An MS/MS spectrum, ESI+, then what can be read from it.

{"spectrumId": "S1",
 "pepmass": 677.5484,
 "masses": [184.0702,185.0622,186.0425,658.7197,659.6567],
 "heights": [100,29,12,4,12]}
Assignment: Tentative composition C37H76N2O6P+. What was isolated is the M+2 isotope of that ion. RT 957 s.

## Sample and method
Organism or sample type: Homo sapiens
Acquired on: LTQ Velos ETD
Method: LC-MS/MS lipidomics positive mode
Clinical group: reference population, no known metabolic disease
Material: blood plasma
Dataset: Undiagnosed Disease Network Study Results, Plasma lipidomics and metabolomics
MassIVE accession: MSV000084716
